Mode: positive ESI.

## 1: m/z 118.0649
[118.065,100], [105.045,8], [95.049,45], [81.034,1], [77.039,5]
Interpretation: Best ion formula, uncertain: C8H8N+. RT 5.4 min.

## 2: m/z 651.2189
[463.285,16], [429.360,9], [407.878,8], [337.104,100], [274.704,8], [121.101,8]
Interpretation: Best ion formula, uncertain: C36H36NaO10+. This scan alone may not settle the call. RT 5.4 min.
Peak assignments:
  m/z 121.101 C9H13+
  m/z 337.104 C18H18NaO5+

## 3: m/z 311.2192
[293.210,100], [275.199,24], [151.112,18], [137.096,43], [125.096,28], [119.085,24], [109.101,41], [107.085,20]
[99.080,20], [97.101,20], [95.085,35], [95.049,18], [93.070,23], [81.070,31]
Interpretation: By mass alone: 109.101 C8H13+, 107.085 C8H11+, 99.080 C6H11O+, 97.101 C7H13+, 95.085 C7H11+, 95.049 C6H7O+, 93.070 C7H9+, 81.070 C6H9+. RT 5.5 min.

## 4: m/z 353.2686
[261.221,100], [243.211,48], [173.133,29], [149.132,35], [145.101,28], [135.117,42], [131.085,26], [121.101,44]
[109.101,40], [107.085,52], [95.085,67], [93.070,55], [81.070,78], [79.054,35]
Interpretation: Tentatively the lipid MG 18:3 (C21H36O4, [M+H]+). RT 5.5 min.
Peak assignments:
  m/z 79.054 C6H7+
  m/z 81.070 C6H9+
  m/z 93.070 C7H9+
  m/z 95.085 C7H11+
  m/z 107.085 C8H11+
  m/z 109.101 C8H13+
  m/z 121.101 C9H13+
  m/z 131.085 C10H11+
  m/z 135.117 C10H15+
  m/z 145.101 C11H13+
  m/z 149.132 C11H17+
  m/z 173.133 C13H17+
  m/z 243.211 C18H27+
  m/z 261.221 C18H29O+

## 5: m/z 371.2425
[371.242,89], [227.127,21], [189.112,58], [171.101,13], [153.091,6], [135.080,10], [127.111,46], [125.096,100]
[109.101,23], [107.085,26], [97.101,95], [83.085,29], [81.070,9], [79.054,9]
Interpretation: Ion C20H35O6+, likely [M+H]+ of C20H34O6; structure open. RT 5.5 min.
Peak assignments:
  m/z 79.054 C6H7+
  m/z 81.070 C6H9+
  m/z 83.085 C6H11+
  m/z 97.101 C7H13+
  m/z 107.085 C8H11+
  m/z 109.101 C8H13+
  m/z 125.096 C8H13O+
  m/z 127.111 C8H15O+
  m/z 135.080 C9H11O+
  m/z 153.091 C9H13O2+
  m/z 171.101 C9H15O3+
  m/z 189.112 C9H17O4+
  m/z 227.127 C12H19O4+
  m/z 371.242 C20H35O6+ precursor

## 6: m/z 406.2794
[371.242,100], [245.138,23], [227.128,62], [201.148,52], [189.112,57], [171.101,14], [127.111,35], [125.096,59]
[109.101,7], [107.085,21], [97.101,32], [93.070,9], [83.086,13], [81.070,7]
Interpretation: Best ion formula, uncertain: C20H40NO7+. RT 5.5 min.
Peak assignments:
  m/z 81.070 C6H9+
  m/z 83.086 C6H11+
  m/z 93.070 C7H9+
  m/z 97.101 C7H13+
  m/z 107.085 C8H11+
  m/z 109.101 C8H13+
  m/z 125.096 C8H13O+
  m/z 127.111 C8H15O+
  m/z 171.101 C9H15O3+
  m/z 189.112 C9H17O4+
  m/z 201.148 C11H21O3+
  m/z 245.138 C12H21O5+
  m/z 371.242 C20H35O6+

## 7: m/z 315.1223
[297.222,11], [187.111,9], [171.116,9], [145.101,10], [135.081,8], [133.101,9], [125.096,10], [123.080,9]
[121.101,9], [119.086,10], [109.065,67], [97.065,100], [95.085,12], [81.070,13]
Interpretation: Ion C18H19O5+, likely [M+H]+ of C18H18O5; structure open. RT 5.5 min.
Peak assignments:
  m/z 81.070 C6H9+
  m/z 95.085 C7H11+
  m/z 97.065 C6H9O+
  m/z 109.065 C7H9O+
  m/z 119.086 C9H11+
  m/z 121.101 C9H13+
  m/z 123.080 C8H11O+
  m/z 125.096 C8H13O+
  m/z 133.101 C10H13+
  m/z 135.081 C9H11O+
  m/z 145.101 C11H13+
  m/z 171.116 C13H15+
  m/z 187.111 C13H15O+

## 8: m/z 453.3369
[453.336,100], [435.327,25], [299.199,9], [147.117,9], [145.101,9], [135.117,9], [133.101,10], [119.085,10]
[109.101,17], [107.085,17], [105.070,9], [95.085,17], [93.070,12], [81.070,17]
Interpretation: The ion is C30H45O3+. RT 5.5 min.
Peak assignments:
  m/z 81.070 C6H9+
  m/z 93.070 C7H9+
  m/z 95.085 C7H11+
  m/z 105.070 C8H9+
  m/z 107.085 C8H11+
  m/z 109.101 C8H13+
  m/z 119.085 C9H11+
  m/z 133.101 C10H13+
  m/z 135.117 C10H15+
  m/z 145.101 C11H13+
  m/z 147.117 C11H15+
  m/z 453.336 C30H45O3+ precursor

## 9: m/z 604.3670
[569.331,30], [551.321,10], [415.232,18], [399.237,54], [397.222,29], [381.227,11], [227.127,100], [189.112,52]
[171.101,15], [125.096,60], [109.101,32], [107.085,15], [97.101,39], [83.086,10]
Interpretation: Best ion formula, uncertain: C30H54NO11+. RT 5.5 min.
Peak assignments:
  m/z 83.086 C6H11+
  m/z 97.101 C7H13+
  m/z 107.085 C8H11+
  m/z 109.101 C8H13+
  m/z 125.096 C8H13O+
  m/z 171.101 C9H15O3+
  m/z 189.112 C9H17O4+
  m/z 227.127 C12H19O4+
  m/z 381.227 C21H33O6+
  m/z 397.222 C21H33O7+
  m/z 399.237 C21H35O7+
  m/z 415.232 C21H35O8+
  m/z 551.321 C30H47O9+
  m/z 569.331 C30H49O10+

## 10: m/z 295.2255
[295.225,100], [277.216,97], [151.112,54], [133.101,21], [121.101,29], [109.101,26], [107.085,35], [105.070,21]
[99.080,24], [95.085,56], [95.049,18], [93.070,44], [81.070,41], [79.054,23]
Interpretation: Ion C18H31O3+, likely [M+H]+ of C18H30O3; structure open. Class: Fatty Acyls. RT 5.5 min.
Peak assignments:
  m/z 79.054 C6H7+
  m/z 81.070 C6H9+
  m/z 93.070 C7H9+
  m/z 95.049 C6H7O+
  m/z 95.085 C7H11+
  m/z 99.080 C6H11O+
  m/z 105.070 C8H9+
  m/z 107.085 C8H11+
  m/z 109.101 C8H13+
  m/z 121.101 C9H13+
  m/z 133.101 C10H13+
  m/z 151.112 C10H15O+
  m/z 277.216 C18H29O2+
  m/z 295.225 C18H31O3+ precursor

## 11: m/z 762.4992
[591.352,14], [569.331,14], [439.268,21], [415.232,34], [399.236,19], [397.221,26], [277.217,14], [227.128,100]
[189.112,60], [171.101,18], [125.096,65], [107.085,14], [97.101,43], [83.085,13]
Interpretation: Ion C39H72NO13+, likely [M+NH4]+ of C39H68O13; structure open. RT 5.6 min.
Peak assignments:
  m/z 83.085 C6H11+
  m/z 97.101 C7H13+
  m/z 107.085 C8H11+
  m/z 125.096 C8H13O+
  m/z 171.101 C9H15O3+
  m/z 189.112 C9H17O4+
  m/z 227.128 C12H19O4+
  m/z 397.221 C21H33O7+
  m/z 399.236 C21H35O7+
  m/z 415.232 C21H35O8+
  m/z 439.268 C24H39O7+

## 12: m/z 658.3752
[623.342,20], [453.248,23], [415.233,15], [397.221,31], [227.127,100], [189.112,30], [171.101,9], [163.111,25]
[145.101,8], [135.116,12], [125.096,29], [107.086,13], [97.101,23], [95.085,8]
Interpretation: By mass alone: 171.101 C9H15O3+, 163.111 C11H15O+, 145.101 C11H13+, 135.116 C10H15+, 125.096 C8H13O+, 107.086 C8H11+, 97.101 C7H13+, 95.085 C7H11+. RT 5.6 min.

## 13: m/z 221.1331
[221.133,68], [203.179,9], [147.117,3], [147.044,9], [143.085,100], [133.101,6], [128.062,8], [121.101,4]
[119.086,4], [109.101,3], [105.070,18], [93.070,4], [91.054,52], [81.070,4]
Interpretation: Best ion formula, uncertain: C17H17+. RT 5.6 min.
Peak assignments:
  m/z 91.054 C7H7+
  m/z 105.070 C8H9+
  m/z 119.086 C9H11+
  m/z 121.101 C9H13+
  m/z 133.101 C10H13+
  m/z 143.085 C11H11+
  m/z 221.133 C17H17+ precursor

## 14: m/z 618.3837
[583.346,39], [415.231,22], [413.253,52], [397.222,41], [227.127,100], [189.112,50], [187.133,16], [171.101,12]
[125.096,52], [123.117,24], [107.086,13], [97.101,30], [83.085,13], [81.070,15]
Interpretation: Best ion formula, uncertain: C31H56NO11+. RT 5.6 min.
Peak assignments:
  m/z 81.070 C6H9+
  m/z 83.085 C6H11+
  m/z 97.101 C7H13+
  m/z 107.086 C8H11+
  m/z 123.117 C9H15+
  m/z 125.096 C8H13O+
  m/z 171.101 C9H15O3+
  m/z 187.133 C10H19O3+
  m/z 189.112 C9H17O4+
  m/z 227.127 C12H19O4+
  m/z 397.222 C21H33O7+
  m/z 413.253 C22H37O7+
  m/z 415.231 C21H35O8+
  m/z 583.346 C31H51O10+

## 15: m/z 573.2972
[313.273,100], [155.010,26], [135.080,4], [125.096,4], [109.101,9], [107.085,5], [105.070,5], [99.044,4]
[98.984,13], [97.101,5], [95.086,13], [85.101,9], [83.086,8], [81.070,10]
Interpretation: Formula candidates: C32H46O7P+ 0.31. By mass alone: 109.101 C8H13+, 107.085 C8H11+, 97.101 C7H13+, 95.086 C7H11+, 85.101 C6H13+, 83.086 C6H11+, 81.070 C6H9+. RT 5.6 min.

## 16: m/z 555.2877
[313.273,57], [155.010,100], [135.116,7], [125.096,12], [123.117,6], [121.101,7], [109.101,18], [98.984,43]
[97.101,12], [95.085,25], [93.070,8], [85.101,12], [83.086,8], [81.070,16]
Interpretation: By mass alone: 135.116 C10H15+, 125.096 C8H13O+, 123.117 C9H15+, 121.101 C9H13+, 109.101 C8H13+, 97.101 C7H13+, 95.085 C7H11+, 93.070 C7H9+, 85.101 C6H13+, 83.086 C6H11+, 81.070 C6H9+. RT 5.6 min.

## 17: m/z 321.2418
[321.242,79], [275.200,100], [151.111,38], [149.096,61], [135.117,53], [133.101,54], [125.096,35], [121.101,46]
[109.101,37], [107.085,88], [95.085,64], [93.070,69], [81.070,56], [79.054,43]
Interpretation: Tentatively the lipid FA 18:4;O ethyl ester (C20H32O3, [M+H]+). RT 5.6 min.
Peak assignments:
  m/z 79.054 C6H7+
  m/z 81.070 C6H9+
  m/z 93.070 C7H9+
  m/z 95.085 C7H11+
  m/z 107.085 C8H11+
  m/z 109.101 C8H13+
  m/z 121.101 C9H13+
  m/z 125.096 C8H13O+
  m/z 133.101 C10H13+
  m/z 135.117 C10H15+
  m/z 149.096 C10H13O+
  m/z 151.111 C10H15O+
  m/z 275.200 C18H27O2+
  m/z 321.242 C20H33O3+ precursor

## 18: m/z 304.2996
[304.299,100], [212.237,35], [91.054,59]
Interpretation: Benzododecinium, CCCCCCCCCCCC[N+](C)(C)Cc1ccccc1 or a close isomer (C21H38N, [M]+). RT 5.8 min.
Chance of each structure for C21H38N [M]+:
  Benzododecinium, CCCCCCCCCCCC[N+](C)(C)Cc1ccccc1 0.97
  something else 0.03
Peak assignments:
  m/z 91.054 C7H7+
  m/z 212.237 C14H30N+
  m/z 304.299 C21H38N+ precursor

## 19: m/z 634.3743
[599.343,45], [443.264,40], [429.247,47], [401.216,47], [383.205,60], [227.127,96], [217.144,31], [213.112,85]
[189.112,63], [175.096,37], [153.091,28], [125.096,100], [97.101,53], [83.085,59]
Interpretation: By mass alone: 153.091 C9H13O2+, 125.096 C8H13O+, 97.101 C7H13+, 83.085 C6H11+. RT 5.8 min.

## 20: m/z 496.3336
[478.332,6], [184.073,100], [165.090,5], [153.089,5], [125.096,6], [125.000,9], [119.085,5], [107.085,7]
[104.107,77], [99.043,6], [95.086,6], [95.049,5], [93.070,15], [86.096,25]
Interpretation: By mass alone: 125.096 C8H13O+, 119.085 C9H11+, 107.085 C8H11+, 104.107 C5H14NO+, 99.043 C5H7O2+, 95.086 C7H11+, 93.070 C7H9+, 86.096 C5H12N+. Possible markers: 104.107 (choline). RT 5.8 min.

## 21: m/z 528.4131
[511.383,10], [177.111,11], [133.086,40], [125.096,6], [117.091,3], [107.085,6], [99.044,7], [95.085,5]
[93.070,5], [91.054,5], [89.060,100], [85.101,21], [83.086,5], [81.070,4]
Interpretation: By mass alone: 133.086 C6H13O3+, 125.096 C8H13O+, 107.085 C8H11+, 99.044 C5H7O2+, 89.060 C4H9O2+, 85.101 C6H13+, 83.086 C6H11+. Possible markers: 133.086 (polyethylene glycol unit), 89.060 (polyethylene glycol unit). RT 5.9 min.

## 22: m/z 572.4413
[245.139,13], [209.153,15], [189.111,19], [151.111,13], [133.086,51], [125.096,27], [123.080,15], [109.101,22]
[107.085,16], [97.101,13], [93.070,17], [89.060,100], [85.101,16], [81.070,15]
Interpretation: By mass alone: 151.111 C10H15O+, 133.086 C6H13O3+, 125.096 C8H13O+, 123.080 C8H11O+, 109.101 C8H13+, 107.085 C8H11+, 97.101 C7H13+, 93.070 C7H9+, 89.060 C4H9O2+, 85.101 C6H13+, 81.070 C6H9+. Possible markers: 133.086 (polyethylene glycol unit), 89.060 (polyethylene glycol unit). RT 5.9 min.

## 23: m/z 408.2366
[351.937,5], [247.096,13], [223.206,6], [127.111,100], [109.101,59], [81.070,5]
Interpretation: Ion C22H34NO6+, likely [M+NH4]+ of C22H30O6; structure open. RT 5.9 min.
Peak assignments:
  m/z 81.070 C6H9+
  m/z 109.101 C8H13+
  m/z 127.111 C8H15O+
  m/z 223.206 C15H27O+
  m/z 247.096 C14H15O4+

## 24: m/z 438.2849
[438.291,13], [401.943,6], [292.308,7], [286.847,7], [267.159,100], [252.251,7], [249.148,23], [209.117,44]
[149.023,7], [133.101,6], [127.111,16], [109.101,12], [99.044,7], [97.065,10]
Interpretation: Best ion formula, uncertain: C24H40NO6+. This scan alone may not settle the call. RT 5.9 min.
Peak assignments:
  m/z 97.065 C6H9O+
  m/z 99.044 C5H7O2+
  m/z 109.101 C8H13+
  m/z 127.111 C8H15O+
  m/z 133.101 C10H13+
  m/z 149.023 C8H5O3+
  m/z 209.117 C12H17O3+
  m/z 249.148 C15H21O3+
  m/z 267.159 C15H23O4+

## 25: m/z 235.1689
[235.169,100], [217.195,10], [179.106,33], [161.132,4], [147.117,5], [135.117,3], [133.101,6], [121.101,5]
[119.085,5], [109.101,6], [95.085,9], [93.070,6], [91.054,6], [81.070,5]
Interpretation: [M+H]+ of C15H22O2; best candidate, uncertain: 3,5-Ditert-butyl-4-hydroxybenzaldehyde, CC(C)(C)c1cc(C=O)cc(C(C)(C)C)c1O. RT 5.9 min.
Chance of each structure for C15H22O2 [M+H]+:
  3,5-Ditert-butyl-4-hydroxybenzaldehyde, CC(C)(C)c1cc(C=O)cc(C(C)(C)C)c1O 0.66
  3,5-Di-tert-butylsalicylaldehyde, CC(C)(C)c1cc(C=O)c(O)c(C(C)(C)C)c1 0.07
  something else 0.27
Peak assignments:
  m/z 81.070 C6H9+
  m/z 91.054 C7H7+
  m/z 93.070 C7H9+
  m/z 95.085 C7H11+
  m/z 109.101 C8H13+
  m/z 119.085 C9H11+
  m/z 121.101 C9H13+
  m/z 133.101 C10H13+
  m/z 135.117 C10H15+
  m/z 147.117 C11H15+
  m/z 161.132 C12H17+
  m/z 179.106 C11H15O2+
  m/z 235.169 C15H23O2+ precursor

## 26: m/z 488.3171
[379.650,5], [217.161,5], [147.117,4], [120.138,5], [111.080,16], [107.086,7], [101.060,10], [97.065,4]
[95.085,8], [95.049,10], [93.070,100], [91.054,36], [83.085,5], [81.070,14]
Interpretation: By mass alone: 111.080 C7H11O+, 107.086 C8H11+, 101.060 C5H9O2+, 95.085 C7H11+, 95.049 C6H7O+, 93.070 C7H9+, 91.054 C7H7+, 83.085 C6H11+, 81.070 C6H9+. Possible markers: 91.054 (benzyl or tropylium). RT 5.9 min.

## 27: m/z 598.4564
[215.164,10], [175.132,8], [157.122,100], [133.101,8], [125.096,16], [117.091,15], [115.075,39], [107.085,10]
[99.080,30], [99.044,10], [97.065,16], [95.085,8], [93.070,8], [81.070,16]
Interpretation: Formula candidates: C36H60N3O4+ 0.43. By mass alone: 157.122 C9H17O2+, 133.101 C10H13+, 125.096 C8H13O+, 117.091 C6H13O2+, 115.075 C6H11O2+, 107.085 C8H11+, 99.080 C6H11O+, 99.044 C5H7O2+, 97.065 C6H9O+, 95.085 C7H11+, 93.070 C7H9+, 81.070 C6H9+. RT 5.9 min.

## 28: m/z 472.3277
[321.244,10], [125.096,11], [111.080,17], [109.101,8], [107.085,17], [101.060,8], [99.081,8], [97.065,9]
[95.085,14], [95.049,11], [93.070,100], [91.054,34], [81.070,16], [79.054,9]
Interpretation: Best ion formula, uncertain: C25H46NO7+. RT 6.0 min.
Peak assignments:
  m/z 79.054 C6H7+
  m/z 81.070 C6H9+
  m/z 91.054 C7H7+
  m/z 93.070 C7H9+
  m/z 95.049 C6H7O+
  m/z 95.085 C7H11+
  m/z 97.065 C6H9O+
  m/z 99.081 C6H11O+
  m/z 101.060 C5H9O2+
  m/z 107.085 C8H11+
  m/z 109.101 C8H13+
  m/z 111.080 C7H11O+
  m/z 125.096 C8H13O+

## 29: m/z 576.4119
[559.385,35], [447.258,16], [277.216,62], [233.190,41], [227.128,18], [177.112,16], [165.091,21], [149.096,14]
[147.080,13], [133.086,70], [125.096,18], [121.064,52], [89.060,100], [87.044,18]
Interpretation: [M+NH4]+ of C30H54O9; a weak lead is CCCCCCCCc1ccc(OCCOCCOCCOCCOCCOCCOCCOCCO)cc1 or something close to it. RT 6.0 min.
Chance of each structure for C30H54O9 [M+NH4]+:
  Anapoe-X-114, CC(C)(C)CC(C)(C)c1ccc(OCCOCCOCCOCCOCCOCCOCCOCCO)cc1 0.30
  CCCCCCCCc1ccc(OCCOCCOCCOCCOCCOCCOCCOCCO)cc1 0.11
  something else 0.59
Peak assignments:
  m/z 87.044 C4H7O2+
  m/z 89.060 C4H9O2+
  m/z 121.064 C8H9O+
  m/z 125.096 C8H13O+
  m/z 133.086 C6H13O3+
  m/z 147.080 C10H11O+
  m/z 149.096 C10H13O+
  m/z 165.091 C10H13O2+
  m/z 177.112 C8H17O4+
  m/z 227.128 C12H19O4+
  m/z 233.190 C16H25O+
  m/z 277.216 C18H29O2+
  m/z 447.258 C22H39O9+
  m/z 559.385 C30H55O9+

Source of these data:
Organism listed for the study: Homo sapiens
Instrument: Q Exactive
Material: surface swab
Extract: ethanol
Setting: house
Dataset: Homechem LCMS data
Accession: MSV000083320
